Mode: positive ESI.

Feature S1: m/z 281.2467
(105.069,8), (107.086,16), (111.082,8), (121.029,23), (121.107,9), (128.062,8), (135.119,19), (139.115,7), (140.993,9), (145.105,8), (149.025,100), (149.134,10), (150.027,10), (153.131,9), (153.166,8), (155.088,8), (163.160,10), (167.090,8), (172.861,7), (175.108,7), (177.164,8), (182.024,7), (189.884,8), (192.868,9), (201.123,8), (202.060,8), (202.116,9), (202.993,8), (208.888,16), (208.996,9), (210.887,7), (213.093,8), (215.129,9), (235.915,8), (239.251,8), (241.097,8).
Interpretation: Fragments with one fitting formula: 153.166 C11H21+, 149.134 C11H17+, 107.086 C8H11+. Formula: undetermined. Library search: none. Elutes at 18.7 min.

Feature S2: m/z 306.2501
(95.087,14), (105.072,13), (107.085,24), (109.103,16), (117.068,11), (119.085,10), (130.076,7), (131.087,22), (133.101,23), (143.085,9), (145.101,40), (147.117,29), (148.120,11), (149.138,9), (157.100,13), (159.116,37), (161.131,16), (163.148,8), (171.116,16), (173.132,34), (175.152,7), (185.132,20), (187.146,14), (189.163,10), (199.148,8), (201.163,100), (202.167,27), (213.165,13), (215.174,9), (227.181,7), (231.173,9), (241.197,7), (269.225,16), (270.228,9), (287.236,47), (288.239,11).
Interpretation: Ion formula C20H33O2+; adduct and structure open. What was isolated is the M+1 isotope of that ion. Elutes at 14.7 min.

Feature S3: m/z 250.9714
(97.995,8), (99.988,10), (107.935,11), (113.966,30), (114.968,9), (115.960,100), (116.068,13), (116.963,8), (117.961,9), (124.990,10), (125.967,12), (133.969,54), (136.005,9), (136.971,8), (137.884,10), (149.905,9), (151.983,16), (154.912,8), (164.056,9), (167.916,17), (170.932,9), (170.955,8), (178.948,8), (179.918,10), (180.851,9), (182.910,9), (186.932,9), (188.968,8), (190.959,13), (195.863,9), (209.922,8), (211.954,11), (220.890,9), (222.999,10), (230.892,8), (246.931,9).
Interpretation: Tentative formulas, best first: C7H8ClN2O2S2+ 0.16. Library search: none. Elutes at 16.4 min.

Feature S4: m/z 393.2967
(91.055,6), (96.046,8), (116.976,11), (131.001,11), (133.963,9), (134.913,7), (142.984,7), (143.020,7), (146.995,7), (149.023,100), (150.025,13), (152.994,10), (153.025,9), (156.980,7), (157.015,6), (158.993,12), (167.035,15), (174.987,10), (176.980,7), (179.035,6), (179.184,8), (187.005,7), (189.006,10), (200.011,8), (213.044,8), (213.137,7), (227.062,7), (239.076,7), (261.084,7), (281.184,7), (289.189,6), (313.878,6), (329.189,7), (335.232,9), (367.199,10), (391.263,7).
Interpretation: Fragments with one fitting formula: 96.046 C5H6NO+. Formula: undetermined. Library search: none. Elutes at 15.0 min.

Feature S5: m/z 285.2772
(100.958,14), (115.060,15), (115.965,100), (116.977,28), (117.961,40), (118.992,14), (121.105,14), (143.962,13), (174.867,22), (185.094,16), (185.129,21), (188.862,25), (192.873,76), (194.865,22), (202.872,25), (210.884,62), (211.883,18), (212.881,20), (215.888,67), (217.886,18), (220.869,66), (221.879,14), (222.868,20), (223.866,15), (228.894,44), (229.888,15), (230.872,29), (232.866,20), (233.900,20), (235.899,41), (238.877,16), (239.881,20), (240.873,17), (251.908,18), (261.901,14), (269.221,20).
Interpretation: Reads as inorganic or metal-containing ion. This scan alone may not settle the call. Elutes at 15.4 min.

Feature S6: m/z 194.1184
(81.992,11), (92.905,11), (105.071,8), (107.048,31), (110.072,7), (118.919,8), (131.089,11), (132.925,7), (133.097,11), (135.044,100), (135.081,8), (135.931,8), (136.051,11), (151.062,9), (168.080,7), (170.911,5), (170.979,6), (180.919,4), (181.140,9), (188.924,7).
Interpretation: Ion C11H16NO2+, likely [M+H]+ of C11H15NO2; structure open. Elutes at 17.8 min.
Assigned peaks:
- 81.992 = C3NO2+
- 105.071 = C8H9+ (loss of C3H7NO2)
- 107.048 = C7H7O+ (loss of C4H9NO)
- 135.044 = C8H7O2+ (loss of C3H9N)
- 135.081 = C9H11O+ (loss of C2H5NO)

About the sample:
Organism: Homo sapiens
Instrument: maXis
Study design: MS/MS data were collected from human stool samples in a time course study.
Method: maXis instrument, MS/MS
Material: stool
Title: Human Stool Study from Human Stool
Keywords: Human, Time Course, Stool
